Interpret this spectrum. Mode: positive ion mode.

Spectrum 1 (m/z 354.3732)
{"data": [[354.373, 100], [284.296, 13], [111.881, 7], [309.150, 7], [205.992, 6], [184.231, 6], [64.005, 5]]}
Best ion formula, uncertain: C23H48NO+. RT = 9.3 min

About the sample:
Mass spectrometer: Q Exactive
Study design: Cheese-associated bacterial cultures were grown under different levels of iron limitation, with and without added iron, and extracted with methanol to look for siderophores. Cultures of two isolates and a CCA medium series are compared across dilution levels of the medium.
This injection: run type: standard; treatment: iron added
Title: Cheese culture extracts 20190516
